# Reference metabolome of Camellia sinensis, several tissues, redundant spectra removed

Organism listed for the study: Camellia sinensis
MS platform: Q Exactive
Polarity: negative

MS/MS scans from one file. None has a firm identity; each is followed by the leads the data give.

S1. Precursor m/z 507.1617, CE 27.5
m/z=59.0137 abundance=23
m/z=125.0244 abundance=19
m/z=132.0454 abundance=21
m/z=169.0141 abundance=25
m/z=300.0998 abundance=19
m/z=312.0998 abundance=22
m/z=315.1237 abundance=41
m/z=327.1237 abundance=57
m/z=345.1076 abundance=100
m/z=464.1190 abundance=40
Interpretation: Fragments with one fitting formula: 125.0244 C6H5O3-, 59.0137 C2H3O2-. No confident formula. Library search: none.

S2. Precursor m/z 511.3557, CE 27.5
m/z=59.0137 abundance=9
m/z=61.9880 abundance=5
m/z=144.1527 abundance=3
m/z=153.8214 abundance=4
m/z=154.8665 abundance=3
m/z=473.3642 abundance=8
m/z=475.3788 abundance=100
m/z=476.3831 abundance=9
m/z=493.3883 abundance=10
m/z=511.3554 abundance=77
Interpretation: Best ion formula, uncertain: C30H52ClO4-. Estimated probability 0.53.
Assigned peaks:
  m/z 59.0137 C2H3O2-
  m/z 475.3788 C30H51O4- (loss of HCl)
  m/z 511.3554 C30H52ClO4- precursor

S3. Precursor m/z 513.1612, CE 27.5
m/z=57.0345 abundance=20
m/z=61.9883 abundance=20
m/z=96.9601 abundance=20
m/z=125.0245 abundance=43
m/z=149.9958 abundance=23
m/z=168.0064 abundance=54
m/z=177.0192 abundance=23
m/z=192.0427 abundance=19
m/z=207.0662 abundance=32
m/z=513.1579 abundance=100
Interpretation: Fragments with one fitting formula: 125.0245 C6H5O3-, 57.0345 C3H5O-. No confident formula. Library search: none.

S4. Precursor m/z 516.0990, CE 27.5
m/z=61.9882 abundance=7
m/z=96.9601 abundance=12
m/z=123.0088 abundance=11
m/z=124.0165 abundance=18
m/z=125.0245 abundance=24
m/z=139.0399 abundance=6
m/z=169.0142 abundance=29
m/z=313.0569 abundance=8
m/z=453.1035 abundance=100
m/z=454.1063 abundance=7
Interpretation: Best ion formula, uncertain: C20H22NO15-.

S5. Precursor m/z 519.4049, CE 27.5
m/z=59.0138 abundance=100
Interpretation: Best ion formula, uncertain: C32H55O5-. Estimated probability 0.65.
Assigned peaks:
  m/z 59.0138 C2H3O2-

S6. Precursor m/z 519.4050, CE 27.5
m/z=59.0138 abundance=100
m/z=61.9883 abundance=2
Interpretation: Best ion formula, uncertain: C32H55O5-. Estimated probability 0.65.
Assigned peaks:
  m/z 59.0138 C2H3O2-

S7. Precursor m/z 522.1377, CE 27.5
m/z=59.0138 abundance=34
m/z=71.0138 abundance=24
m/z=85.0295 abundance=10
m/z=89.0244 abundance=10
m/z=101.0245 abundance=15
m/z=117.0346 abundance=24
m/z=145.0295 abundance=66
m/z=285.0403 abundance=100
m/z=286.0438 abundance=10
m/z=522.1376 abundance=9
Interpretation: Best ion formula, uncertain: C21H29ClNO12-. Estimated probability 0.76.
Assigned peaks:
  m/z 59.0138 C2H3O2-
  m/z 71.0138 C3H3O2-
  m/z 85.0295 C4H5O2-
  m/z 89.0244 C3H5O3-
  m/z 101.0245 C4H5O3-
  m/z 117.0346 C8H5O-
  m/z 145.0295 C9H5O2-
  m/z 285.0403 C15H9O6-
  m/z 522.1376 C21H29ClNO12- precursor

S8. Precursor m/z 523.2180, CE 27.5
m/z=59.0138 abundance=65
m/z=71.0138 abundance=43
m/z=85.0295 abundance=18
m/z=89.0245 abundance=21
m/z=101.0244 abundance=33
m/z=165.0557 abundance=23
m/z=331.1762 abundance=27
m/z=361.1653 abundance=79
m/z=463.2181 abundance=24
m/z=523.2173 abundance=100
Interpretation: Tentatively Secoisolariciresinol monoglucoside, COc1cc(CC(CO)C(COC2OC(CO)C(O)C(O)C2O)Cc2ccc(O)c(OC)c2)ccc1O or a related isomer (C26H36O11, [M-H]-). Estimated probability 0.55.
Assigned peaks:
  m/z 59.0138 C2H3O2-
  m/z 71.0138 C3H3O2-
  m/z 85.0295 C4H5O2-
  m/z 89.0245 C3H5O3-
  m/z 101.0244 C4H5O3-
  m/z 165.0557 C9H9O3-
  m/z 331.1762 C16H27O7-
  m/z 361.1653 C20H25O6-
  m/z 523.2173 C26H35O11- precursor
Ranked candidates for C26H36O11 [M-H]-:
  Secoisolariciresinol monoglucoside, COc1cc(CC(CO)C(COC2OC(CO)C(O)C(O)C2O)Cc2ccc(O)c(OC)c2)ccc1O 0.55
  not listed 0.45

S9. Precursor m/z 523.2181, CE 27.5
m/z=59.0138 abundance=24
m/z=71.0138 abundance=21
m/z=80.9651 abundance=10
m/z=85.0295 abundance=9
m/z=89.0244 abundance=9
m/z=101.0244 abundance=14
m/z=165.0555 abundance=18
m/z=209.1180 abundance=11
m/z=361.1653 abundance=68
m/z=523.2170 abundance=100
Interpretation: Tentatively Secoisolariciresinol monoglucoside, COc1cc(CC(CO)C(COC2OC(CO)C(O)C(O)C2O)Cc2ccc(O)c(OC)c2)ccc1O or a related isomer (C26H36O11, [M-H]-). Estimated probability 0.55.
Assigned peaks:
  m/z 59.0138 C2H3O2-
  m/z 71.0138 C3H3O2-
  m/z 85.0295 C4H5O2-
  m/z 89.0244 C3H5O3-
  m/z 101.0244 C4H5O3-
  m/z 165.0555 C9H9O3-
  m/z 209.1180 C12H17O3-
  m/z 361.1653 C20H25O6-
  m/z 523.2170 C26H35O11- precursor
Ranked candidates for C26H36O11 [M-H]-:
  Secoisolariciresinol monoglucoside, COc1cc(CC(CO)C(COC2OC(CO)C(O)C(O)C2O)Cc2ccc(O)c(OC)c2)ccc1O 0.55
  not listed 0.45

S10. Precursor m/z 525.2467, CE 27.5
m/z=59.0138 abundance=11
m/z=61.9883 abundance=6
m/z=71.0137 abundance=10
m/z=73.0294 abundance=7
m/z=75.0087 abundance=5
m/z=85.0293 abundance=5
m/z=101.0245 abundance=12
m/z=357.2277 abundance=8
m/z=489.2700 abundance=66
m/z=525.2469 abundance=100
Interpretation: Precursor loses HCl to 489.2700. Fragments with one fitting formula: 101.0245 C4H5O3-, 85.0293 C4H5O2-, 75.0087 C2H3O3-, 73.0294 C3H5O2-, 71.0137 C3H3O2-, 59.0138 C2H3O2-. No confident formula. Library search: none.

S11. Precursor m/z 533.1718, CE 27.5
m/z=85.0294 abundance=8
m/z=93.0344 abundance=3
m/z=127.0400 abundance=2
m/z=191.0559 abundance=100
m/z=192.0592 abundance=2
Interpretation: Best ion formula, uncertain: C19H33O17-. Estimated probability 0.82.
Assigned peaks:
  m/z 85.0294 C4H5O2-
  m/z 191.0559 C7H11O6-

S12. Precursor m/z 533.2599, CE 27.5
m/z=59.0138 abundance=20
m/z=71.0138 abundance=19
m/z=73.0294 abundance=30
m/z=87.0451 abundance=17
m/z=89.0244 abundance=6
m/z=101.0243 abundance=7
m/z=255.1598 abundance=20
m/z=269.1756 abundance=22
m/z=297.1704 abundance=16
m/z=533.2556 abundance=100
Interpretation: Fragments with one fitting formula: 101.0243 C4H5O3-, 89.0244 C3H5O3-, 87.0451 C4H7O2-, 73.0294 C3H5O2-, 71.0138 C3H3O2-, 59.0138 C2H3O2-. No confident formula. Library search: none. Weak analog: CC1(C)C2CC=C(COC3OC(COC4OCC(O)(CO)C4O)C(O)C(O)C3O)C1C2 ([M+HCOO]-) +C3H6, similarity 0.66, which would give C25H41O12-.

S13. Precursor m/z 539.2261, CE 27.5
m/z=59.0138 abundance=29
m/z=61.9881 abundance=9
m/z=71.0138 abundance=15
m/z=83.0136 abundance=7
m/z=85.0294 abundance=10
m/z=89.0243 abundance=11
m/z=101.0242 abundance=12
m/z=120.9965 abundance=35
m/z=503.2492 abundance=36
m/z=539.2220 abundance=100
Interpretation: Precursor loses HCl to 503.2492. Fragments with one fitting formula: 101.0242 C4H5O3-, 89.0243 C3H5O3-, 85.0294 C4H5O2-, 83.0136 C4H3O2-, 71.0138 C3H3O2-, 59.0138 C2H3O2-. No confident formula. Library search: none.

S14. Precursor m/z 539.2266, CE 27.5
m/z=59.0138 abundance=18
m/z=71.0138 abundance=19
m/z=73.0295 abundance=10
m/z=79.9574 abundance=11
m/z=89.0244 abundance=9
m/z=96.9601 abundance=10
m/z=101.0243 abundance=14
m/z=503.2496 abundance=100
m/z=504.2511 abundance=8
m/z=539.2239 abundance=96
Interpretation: Precursor loses HCl to 503.2496. Fragments with one fitting formula: 101.0243 C4H5O3-, 89.0244 C3H5O3-, 73.0295 C3H5O2-, 71.0138 C3H3O2-, 59.0138 C2H3O2-. No confident formula. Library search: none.

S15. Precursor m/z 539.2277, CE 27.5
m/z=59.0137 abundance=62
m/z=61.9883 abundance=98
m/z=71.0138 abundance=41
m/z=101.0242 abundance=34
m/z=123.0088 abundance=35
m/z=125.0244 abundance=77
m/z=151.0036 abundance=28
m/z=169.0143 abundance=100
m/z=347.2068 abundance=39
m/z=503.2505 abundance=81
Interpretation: Precursor loses HCl to 503.2505. Fragments with one fitting formula: 125.0244 C6H5O3-, 101.0242 C4H5O3-, 71.0138 C3H3O2-, 59.0137 C2H3O2-. No confident formula. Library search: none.

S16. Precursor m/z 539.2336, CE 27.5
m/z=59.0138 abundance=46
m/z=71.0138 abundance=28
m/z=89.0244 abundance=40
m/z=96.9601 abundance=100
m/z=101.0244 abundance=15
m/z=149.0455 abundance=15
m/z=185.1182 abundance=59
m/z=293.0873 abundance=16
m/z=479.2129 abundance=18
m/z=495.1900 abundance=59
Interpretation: Precursor loses C2H4O2 to 479.2129. Fragments with one fitting formula: 101.0244 C4H5O3-, 89.0244 C3H5O3-, 71.0138 C3H3O2-, 59.0138 C2H3O2-. No confident formula. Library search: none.

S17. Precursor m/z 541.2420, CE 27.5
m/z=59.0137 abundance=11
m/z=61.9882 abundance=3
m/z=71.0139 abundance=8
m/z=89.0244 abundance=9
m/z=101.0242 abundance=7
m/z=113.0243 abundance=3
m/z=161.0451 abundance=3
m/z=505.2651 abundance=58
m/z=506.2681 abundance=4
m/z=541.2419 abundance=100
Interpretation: Best ion formula, uncertain: C24H42ClO11-. Estimated probability 0.57.
Assigned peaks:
  m/z 59.0137 C2H3O2-
  m/z 71.0139 C3H3O2-
  m/z 89.0244 C3H5O3-
  m/z 101.0242 C4H5O3-
  m/z 113.0243 C5H5O3-
  m/z 161.0451 C6H9O5-
  m/z 505.2651 C24H41O11- (loss of HCl)
  m/z 541.2419 C24H42ClO11- precursor

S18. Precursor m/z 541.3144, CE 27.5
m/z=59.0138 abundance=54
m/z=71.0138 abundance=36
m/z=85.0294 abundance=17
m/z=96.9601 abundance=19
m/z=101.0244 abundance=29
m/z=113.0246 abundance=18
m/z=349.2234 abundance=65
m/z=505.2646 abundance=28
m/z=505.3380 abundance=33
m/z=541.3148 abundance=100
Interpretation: Precursor loses HCl to 505.3380. Fragments with one fitting formula: 113.0246 C5H5O3-, 101.0244 C4H5O3-, 85.0294 C4H5O2-, 71.0138 C3H3O2-, 59.0138 C2H3O2-. Candidate ion formulas, none certain: C27H45N2O9- (77% of fragment height). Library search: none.

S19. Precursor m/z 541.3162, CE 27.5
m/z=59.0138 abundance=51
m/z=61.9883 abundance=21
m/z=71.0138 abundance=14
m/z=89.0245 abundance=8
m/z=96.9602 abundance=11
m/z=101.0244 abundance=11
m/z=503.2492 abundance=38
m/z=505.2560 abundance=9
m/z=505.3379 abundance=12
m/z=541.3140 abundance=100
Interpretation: Fragments with one fitting formula: 101.0244 C4H5O3-, 89.0245 C3H5O3-, 71.0138 C3H3O2-, 59.0138 C2H3O2-. No confident formula. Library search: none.

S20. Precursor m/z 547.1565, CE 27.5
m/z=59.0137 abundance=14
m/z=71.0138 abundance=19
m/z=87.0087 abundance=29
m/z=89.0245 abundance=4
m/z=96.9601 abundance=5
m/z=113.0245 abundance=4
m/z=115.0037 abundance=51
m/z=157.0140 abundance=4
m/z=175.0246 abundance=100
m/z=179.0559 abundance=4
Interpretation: Best ion formula, uncertain: C25H27N2O12-. Estimated probability 0.71.
Assigned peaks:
  m/z 59.0137 C2H3O2-
  m/z 71.0138 C3H3O2-
  m/z 87.0087 C3H3O3-
  m/z 89.0245 C3H5O3-
  m/z 113.0245 C5H5O3-
  m/z 115.0037 C4H3O4-
  m/z 175.0246 C6H7O6-
  m/z 179.0559 C6H11O6-

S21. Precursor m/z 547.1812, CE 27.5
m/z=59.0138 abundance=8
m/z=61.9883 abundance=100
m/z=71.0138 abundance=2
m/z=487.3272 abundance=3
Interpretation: Fragments with one fitting formula: 59.0138 C2H3O2-. Candidate ion formulas, none certain: C32H27N4O3S- (86% of fragment height). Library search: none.

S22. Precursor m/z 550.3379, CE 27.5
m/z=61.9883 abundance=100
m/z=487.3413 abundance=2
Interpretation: Best ion formula, uncertain: C30H48NO8-. Estimated probability 0.60.

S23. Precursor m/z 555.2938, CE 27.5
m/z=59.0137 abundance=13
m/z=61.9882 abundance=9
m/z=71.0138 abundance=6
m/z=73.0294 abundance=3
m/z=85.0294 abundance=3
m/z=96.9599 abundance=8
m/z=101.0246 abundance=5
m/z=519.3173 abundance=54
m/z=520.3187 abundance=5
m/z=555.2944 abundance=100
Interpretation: Precursor loses HCl to 519.3173. Fragments with one fitting formula: 101.0246 C4H5O3-, 85.0294 C4H5O2-, 73.0294 C3H5O2-, 71.0138 C3H3O2-, 59.0137 C2H3O2-. No confident formula. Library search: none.

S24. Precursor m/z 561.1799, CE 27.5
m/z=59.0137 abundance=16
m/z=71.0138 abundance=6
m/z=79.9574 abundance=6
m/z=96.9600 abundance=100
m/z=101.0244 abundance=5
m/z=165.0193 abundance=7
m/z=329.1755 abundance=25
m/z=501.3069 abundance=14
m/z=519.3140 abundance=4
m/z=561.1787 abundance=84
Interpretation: Fragments with one fitting formula: 71.0138 C3H3O2-, 59.0137 C2H3O2-. No confident formula. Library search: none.

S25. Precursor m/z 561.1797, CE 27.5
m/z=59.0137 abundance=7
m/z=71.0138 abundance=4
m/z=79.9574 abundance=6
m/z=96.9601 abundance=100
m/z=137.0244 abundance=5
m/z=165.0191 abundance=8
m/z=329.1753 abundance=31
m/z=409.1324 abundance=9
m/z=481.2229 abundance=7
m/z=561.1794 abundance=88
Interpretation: Fragments with one fitting formula: 59.0137 C2H3O2-. Candidate ion formulas, none certain: C20H37N2O12S2- (97% of fragment height). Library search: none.

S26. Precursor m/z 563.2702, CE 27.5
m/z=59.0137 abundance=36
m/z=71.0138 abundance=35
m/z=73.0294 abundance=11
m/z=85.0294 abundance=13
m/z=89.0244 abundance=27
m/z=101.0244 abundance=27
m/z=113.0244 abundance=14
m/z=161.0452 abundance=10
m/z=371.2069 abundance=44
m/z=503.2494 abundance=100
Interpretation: Tentatively CC1=C(CCC(C)OC2OC(COC3OCC(O)C(O)C3O)C(O)C(O)C2O)C(C)(C)CC(=O)C1 or a related isomer (C24H40O11, [M+CH3COO]-). Estimated probability 0.56.
Assigned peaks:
  m/z 59.0137 C2H3O2-
  m/z 71.0138 C3H3O2-
  m/z 73.0294 C3H5O2-
  m/z 85.0294 C4H5O2-
  m/z 89.0244 C3H5O3-
  m/z 101.0244 C4H5O3-
  m/z 113.0244 C5H5O3-
  m/z 161.0452 C6H9O5-
  m/z 371.2069 C19H31O7-
  m/z 503.2494 C24H39O11- (loss of C2H4O2)
Ranked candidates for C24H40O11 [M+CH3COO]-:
  CC1=C(CCC(C)OC2OC(COC3OCC(O)C(O)C3O)C(O)C(O)C2O)C(C)(C)CC(=O)C1 0.11
  not listed 0.89

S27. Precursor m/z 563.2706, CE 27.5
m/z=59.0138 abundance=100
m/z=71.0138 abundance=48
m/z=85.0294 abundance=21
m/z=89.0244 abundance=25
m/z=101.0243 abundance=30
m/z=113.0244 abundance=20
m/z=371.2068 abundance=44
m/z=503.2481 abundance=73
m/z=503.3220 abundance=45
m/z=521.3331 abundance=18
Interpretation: Tentatively CC1=C(CCC(C)OC2OC(COC3OCC(O)C(O)C3O)C(O)C(O)C2O)C(C)(C)CC(=O)C1 or a related isomer (C24H40O11, [M+CH3COO]-). Estimated probability 0.55.
Assigned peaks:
  m/z 59.0138 C2H3O2-
  m/z 71.0138 C3H3O2-
  m/z 85.0294 C4H5O2-
  m/z 89.0244 C3H5O3-
  m/z 101.0243 C4H5O3-
  m/z 113.0244 C5H5O3-
Ranked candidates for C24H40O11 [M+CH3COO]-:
  CC1=C(CCC(C)OC2OC(COC3OCC(O)C(O)C3O)C(O)C(O)C2O)C(C)(C)CC(=O)C1 0.11
  not listed 0.89

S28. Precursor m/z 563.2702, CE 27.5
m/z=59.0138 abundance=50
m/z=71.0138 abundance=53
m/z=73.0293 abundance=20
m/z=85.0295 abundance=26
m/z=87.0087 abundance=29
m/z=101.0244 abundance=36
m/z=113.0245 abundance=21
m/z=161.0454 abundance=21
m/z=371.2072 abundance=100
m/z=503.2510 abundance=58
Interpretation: Tentatively CC1=C(CCC(C)OC2OC(COC3OCC(O)C(O)C3O)C(O)C(O)C2O)C(C)(C)CC(=O)C1 or a related isomer (C24H40O11, [M+CH3COO]-). Estimated probability 0.55.
Assigned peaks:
  m/z 59.0138 C2H3O2-
  m/z 71.0138 C3H3O2-
  m/z 73.0293 C3H5O2-
  m/z 85.0295 C4H5O2-
  m/z 87.0087 C3H3O3-
  m/z 101.0244 C4H5O3-
  m/z 113.0245 C5H5O3-
  m/z 161.0454 C6H9O5-
  m/z 371.2072 C19H31O7-
  m/z 503.2510 C24H39O11- (loss of C2H4O2)
Ranked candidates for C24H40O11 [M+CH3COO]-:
  CC1=C(CCC(C)OC2OC(COC3OCC(O)C(O)C3O)C(O)C(O)C2O)C(C)(C)CC(=O)C1 0.11
  not listed 0.89

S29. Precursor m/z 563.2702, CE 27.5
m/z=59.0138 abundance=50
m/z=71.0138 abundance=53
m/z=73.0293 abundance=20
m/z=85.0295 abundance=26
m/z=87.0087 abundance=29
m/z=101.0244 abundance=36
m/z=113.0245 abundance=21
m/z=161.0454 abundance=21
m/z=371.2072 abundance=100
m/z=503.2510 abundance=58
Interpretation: Tentatively CC1=C(CCC(C)OC2OC(COC3OCC(O)C(O)C3O)C(O)C(O)C2O)C(C)(C)CC(=O)C1 or a related isomer (C24H40O11, [M+CH3COO]-). Estimated probability 0.55.
Assigned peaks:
  m/z 59.0138 C2H3O2-
  m/z 71.0138 C3H3O2-
  m/z 73.0293 C3H5O2-
  m/z 85.0295 C4H5O2-
  m/z 87.0087 C3H3O3-
  m/z 101.0244 C4H5O3-
  m/z 113.0245 C5H5O3-
  m/z 161.0454 C6H9O5-
  m/z 371.2072 C19H31O7-
  m/z 503.2510 C24H39O11- (loss of C2H4O2)
Ranked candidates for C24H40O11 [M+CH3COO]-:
  CC1=C(CCC(C)OC2OC(COC3OCC(O)C(O)C3O)C(O)C(O)C2O)C(C)(C)CC(=O)C1 0.11
  not listed 0.89

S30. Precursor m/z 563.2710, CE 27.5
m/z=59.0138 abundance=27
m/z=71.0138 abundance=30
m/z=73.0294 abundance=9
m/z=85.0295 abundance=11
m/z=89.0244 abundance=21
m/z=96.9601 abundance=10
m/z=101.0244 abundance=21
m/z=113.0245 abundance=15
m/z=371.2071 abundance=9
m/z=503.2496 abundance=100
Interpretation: Tentatively CC1=C(CCC(C)OC2OC(COC3OCC(O)C(O)C3O)C(O)C(O)C2O)C(C)(C)CC(=O)C1 or a related isomer (C24H40O11, [M+CH3COO]-). Estimated probability 0.55.
Assigned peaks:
  m/z 59.0138 C2H3O2-
  m/z 71.0138 C3H3O2-
  m/z 73.0294 C3H5O2-
  m/z 85.0295 C4H5O2-
  m/z 89.0244 C3H5O3-
  m/z 101.0244 C4H5O3-
  m/z 113.0245 C5H5O3-
  m/z 371.2071 C19H31O7-
  m/z 503.2496 C24H39O11- (loss of C2H4O2)
Ranked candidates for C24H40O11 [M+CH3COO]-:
  CC1=C(CCC(C)OC2OC(COC3OCC(O)C(O)C3O)C(O)C(O)C2O)C(C)(C)CC(=O)C1 0.11
  not listed 0.89

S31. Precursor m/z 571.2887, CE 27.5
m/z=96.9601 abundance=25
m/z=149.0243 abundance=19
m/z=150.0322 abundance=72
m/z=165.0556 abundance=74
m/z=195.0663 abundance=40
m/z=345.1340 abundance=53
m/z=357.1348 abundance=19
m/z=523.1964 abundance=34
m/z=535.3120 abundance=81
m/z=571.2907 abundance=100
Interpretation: Precursor loses HCl to 535.3120. No confident formula. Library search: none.

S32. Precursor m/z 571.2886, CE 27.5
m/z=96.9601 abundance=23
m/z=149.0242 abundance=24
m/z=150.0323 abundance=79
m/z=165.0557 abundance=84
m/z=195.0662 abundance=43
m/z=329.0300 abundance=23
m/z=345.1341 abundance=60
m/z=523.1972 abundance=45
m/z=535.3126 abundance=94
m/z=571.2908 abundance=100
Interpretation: Precursor loses HCl to 535.3126. No confident formula. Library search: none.

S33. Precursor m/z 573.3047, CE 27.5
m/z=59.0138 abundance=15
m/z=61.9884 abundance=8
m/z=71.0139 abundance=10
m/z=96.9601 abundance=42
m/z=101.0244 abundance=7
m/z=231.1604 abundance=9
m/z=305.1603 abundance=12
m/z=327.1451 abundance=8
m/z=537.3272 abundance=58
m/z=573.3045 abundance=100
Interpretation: Best ion formula, uncertain: C26H50ClO11-. Estimated probability 0.58.
Assigned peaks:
  m/z 59.0138 C2H3O2-
  m/z 71.0139 C3H3O2-
  m/z 101.0244 C4H5O3-
  m/z 231.1604 C12H23O4-
  m/z 305.1603 C14H25O7-
  m/z 537.3272 C26H49O11- (loss of HCl)
  m/z 573.3045 C26H50ClO11- precursor

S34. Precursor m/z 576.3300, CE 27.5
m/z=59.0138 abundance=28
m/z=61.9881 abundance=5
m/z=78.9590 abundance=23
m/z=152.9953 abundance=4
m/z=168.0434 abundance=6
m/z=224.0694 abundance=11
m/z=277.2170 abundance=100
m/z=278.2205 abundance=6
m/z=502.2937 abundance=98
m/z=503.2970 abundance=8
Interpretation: C28H51NO9P-; most likely C26H48NO7P as [M+CH3COO]-. No structure assigned. Estimated probability 0.85.
Assigned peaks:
  m/z 59.0138 C2H3O2-
  m/z 78.9590 O3P-
  m/z 168.0434 C4H11NO4P-
  m/z 224.0694 C7H15NO5P-
  m/z 277.2170 C18H29O2-
  m/z 502.2937 C25H45NO7P- (loss of C3H6O2)
